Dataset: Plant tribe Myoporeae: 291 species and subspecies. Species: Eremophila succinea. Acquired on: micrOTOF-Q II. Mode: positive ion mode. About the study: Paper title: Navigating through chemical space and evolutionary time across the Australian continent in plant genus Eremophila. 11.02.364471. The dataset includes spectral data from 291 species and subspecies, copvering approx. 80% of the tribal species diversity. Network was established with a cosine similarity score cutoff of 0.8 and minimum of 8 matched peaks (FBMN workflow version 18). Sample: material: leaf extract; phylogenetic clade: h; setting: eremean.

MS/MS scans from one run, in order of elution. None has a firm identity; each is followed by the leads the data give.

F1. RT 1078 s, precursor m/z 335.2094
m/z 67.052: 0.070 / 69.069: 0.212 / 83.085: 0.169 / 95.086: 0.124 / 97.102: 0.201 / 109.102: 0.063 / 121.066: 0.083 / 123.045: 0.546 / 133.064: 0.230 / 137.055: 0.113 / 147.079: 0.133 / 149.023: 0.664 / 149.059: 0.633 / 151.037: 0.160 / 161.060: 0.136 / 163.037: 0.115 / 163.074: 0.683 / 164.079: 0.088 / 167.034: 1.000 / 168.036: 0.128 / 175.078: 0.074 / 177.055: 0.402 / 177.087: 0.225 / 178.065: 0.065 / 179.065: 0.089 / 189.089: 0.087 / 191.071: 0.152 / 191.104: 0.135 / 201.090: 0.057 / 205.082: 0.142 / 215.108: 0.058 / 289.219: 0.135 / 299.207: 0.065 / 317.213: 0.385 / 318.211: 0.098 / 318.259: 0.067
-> Probably not a sample metabolite as such: calcium adduct ion, CaC15H35O5+.

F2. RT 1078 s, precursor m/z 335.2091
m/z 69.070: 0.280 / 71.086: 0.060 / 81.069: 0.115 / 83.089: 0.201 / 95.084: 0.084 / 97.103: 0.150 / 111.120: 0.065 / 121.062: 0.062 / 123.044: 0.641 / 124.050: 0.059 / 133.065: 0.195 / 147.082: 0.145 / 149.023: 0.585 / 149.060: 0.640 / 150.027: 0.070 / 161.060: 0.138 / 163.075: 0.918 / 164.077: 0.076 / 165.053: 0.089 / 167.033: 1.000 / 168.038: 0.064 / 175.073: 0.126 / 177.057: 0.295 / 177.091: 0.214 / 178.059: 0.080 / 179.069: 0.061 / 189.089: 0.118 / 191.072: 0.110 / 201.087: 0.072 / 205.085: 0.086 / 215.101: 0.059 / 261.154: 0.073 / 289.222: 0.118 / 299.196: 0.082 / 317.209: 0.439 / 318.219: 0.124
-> Probably not a sample metabolite as such: calcium adduct ion, CaC15H35O5+.

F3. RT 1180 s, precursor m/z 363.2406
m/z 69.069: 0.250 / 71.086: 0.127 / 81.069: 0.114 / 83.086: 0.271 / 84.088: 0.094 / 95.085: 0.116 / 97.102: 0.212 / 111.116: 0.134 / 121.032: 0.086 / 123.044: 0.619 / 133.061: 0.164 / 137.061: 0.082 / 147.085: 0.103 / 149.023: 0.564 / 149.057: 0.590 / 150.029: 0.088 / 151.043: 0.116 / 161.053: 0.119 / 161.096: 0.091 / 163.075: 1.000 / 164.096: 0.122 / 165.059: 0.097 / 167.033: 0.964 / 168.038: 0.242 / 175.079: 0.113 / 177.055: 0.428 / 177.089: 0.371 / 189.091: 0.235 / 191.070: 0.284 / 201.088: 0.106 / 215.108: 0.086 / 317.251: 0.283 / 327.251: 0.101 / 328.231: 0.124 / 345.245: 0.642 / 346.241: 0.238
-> Probably not a sample metabolite as such: calcium adduct ion, CaC17H39O5+.

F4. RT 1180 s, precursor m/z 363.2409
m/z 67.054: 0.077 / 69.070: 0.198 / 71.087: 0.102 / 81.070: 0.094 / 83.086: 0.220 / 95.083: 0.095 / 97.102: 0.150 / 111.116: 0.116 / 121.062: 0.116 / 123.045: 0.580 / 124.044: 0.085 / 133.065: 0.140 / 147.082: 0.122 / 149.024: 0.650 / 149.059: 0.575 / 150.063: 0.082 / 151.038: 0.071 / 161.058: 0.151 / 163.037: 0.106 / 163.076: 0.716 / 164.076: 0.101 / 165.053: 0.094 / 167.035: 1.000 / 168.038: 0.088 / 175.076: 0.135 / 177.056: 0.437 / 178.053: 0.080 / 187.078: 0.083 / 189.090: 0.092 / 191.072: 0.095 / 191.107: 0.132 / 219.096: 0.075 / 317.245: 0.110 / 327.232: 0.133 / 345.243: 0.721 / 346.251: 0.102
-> Probably not a sample metabolite as such: calcium adduct ion, CaC17H39O5+.

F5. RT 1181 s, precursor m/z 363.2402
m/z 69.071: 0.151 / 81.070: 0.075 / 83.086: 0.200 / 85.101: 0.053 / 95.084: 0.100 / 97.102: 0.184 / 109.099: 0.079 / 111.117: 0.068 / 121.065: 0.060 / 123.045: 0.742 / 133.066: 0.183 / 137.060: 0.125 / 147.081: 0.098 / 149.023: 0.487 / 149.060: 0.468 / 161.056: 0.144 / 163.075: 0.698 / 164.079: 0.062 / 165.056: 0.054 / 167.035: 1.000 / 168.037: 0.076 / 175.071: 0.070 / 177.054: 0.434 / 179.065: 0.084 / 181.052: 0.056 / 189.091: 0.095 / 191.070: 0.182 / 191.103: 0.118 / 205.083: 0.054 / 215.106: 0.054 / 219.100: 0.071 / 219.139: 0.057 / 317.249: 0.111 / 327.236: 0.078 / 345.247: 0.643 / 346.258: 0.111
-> Probably not a sample metabolite as such: calcium adduct ion, CaC17H39O5+.

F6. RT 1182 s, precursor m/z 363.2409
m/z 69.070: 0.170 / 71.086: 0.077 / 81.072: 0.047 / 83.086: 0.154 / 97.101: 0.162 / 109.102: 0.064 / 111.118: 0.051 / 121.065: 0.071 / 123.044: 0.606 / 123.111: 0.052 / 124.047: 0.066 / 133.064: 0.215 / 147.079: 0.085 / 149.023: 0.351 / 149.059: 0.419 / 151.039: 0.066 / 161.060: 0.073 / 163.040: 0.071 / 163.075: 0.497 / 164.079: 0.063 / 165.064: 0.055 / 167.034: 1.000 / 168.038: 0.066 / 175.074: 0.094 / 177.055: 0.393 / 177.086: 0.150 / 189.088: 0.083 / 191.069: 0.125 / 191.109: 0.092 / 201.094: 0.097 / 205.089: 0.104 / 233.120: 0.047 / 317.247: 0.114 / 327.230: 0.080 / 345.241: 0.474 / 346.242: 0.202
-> Probably not a sample metabolite as such: calcium adduct ion, CaC17H39O5+.

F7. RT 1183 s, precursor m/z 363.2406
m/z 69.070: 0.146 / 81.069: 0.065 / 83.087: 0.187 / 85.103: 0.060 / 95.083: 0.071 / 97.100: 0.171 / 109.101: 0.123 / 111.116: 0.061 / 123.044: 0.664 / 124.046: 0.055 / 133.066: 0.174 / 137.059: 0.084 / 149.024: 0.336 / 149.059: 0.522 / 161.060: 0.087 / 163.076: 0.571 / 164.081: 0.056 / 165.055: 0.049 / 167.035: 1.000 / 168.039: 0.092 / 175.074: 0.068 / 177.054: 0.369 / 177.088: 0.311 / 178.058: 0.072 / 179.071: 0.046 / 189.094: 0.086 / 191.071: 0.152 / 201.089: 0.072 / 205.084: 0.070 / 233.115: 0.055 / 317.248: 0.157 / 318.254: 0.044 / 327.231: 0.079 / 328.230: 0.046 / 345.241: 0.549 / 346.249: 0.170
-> Probably not a sample metabolite as such: calcium adduct ion, CaC17H39O5+.

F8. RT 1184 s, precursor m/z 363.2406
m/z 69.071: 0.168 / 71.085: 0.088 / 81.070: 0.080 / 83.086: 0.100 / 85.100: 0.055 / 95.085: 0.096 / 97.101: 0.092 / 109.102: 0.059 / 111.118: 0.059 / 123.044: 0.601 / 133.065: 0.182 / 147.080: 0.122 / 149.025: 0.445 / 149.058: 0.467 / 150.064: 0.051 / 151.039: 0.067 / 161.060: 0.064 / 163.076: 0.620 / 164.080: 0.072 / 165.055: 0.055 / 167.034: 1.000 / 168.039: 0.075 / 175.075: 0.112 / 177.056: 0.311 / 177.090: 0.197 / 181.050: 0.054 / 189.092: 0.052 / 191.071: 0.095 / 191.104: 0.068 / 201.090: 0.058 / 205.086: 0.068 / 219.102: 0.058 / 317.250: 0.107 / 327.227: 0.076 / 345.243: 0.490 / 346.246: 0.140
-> Probably not a sample metabolite as such: calcium adduct ion, CaC17H39O5+.

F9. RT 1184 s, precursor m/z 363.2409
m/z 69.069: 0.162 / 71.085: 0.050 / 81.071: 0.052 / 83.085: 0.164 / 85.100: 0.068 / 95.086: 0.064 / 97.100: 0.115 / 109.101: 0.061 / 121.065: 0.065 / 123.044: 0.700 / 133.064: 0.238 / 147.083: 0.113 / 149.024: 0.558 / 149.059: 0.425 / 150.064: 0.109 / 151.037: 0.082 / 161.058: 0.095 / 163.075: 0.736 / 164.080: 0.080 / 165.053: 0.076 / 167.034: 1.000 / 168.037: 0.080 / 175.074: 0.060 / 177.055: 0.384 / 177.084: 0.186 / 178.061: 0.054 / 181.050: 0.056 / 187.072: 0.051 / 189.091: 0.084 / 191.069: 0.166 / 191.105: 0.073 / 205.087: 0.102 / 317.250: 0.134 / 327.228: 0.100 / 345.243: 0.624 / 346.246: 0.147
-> Probably not a sample metabolite as such: calcium adduct ion, CaC17H39O5+.

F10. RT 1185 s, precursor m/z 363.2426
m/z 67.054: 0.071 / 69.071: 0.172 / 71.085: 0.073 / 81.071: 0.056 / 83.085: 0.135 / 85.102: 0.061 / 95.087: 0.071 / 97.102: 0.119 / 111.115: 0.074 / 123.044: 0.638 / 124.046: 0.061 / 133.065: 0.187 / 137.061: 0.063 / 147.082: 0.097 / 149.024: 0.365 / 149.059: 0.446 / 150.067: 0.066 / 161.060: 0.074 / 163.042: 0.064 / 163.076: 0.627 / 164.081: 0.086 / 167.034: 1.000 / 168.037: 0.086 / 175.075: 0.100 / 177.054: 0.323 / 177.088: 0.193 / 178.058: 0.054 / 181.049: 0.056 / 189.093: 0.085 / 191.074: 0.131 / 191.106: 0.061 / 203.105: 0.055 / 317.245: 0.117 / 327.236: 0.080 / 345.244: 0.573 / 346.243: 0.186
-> Probably not a sample metabolite as such: calcium adduct ion, CaC17H39O5+.

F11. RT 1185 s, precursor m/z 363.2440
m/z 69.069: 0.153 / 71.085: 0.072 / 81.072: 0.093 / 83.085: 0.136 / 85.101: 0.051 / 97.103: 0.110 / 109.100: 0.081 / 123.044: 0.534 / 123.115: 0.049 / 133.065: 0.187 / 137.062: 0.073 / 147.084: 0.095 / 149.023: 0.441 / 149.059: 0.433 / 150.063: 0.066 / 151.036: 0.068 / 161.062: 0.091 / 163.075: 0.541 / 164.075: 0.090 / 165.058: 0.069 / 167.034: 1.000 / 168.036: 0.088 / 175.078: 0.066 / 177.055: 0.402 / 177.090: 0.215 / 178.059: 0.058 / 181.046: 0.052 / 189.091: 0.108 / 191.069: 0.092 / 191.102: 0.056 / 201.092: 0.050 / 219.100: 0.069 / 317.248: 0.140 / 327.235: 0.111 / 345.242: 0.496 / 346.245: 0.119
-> Probably not a sample metabolite as such: calcium adduct ion, CaC17H39O5+.

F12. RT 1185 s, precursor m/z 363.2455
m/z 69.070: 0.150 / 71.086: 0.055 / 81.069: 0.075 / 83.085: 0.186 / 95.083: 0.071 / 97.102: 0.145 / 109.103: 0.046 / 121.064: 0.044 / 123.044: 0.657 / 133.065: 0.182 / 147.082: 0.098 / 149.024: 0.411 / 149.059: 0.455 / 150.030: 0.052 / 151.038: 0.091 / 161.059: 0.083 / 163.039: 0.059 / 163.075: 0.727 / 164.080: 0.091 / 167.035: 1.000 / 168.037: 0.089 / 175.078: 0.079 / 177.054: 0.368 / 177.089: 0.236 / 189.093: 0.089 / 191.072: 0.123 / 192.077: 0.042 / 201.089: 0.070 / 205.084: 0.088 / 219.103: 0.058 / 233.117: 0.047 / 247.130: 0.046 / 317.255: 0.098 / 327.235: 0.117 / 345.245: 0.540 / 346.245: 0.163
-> Probably not a sample metabolite as such: calcium adduct ion, CaC17H39O5+.

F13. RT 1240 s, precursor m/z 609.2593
m/z 175.173: 0.212 / 531.243: 0.321 = C32H35O7+ (H7NaO3 lost) / 591.251: 1.000 = C32H40NaO9+ (H2O lost) / 592.265: 0.417 / 594.388: 0.233 / 607.442: 0.250
-> Tentative composition C32H42NaO10+. This scan alone may not settle the call.

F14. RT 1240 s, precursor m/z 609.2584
m/z 109.062: 0.260 = C5H10NaO+ / 267.196: 0.203 = C16H27O3+ / 315.201: 0.213 / 531.248: 0.263 / 549.273: 0.178 / 559.228: 0.295 / 572.348: 0.189 / 591.268: 0.669 / 592.266: 1.000 / 593.259: 0.213
-> Tentative composition C32H42NaO10+. This scan alone may not settle the call.

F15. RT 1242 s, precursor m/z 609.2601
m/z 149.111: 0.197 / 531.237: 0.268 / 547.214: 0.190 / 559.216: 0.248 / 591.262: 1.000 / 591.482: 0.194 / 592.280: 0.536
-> Tentative composition C32H42NaO10+. This scan alone may not settle the call.
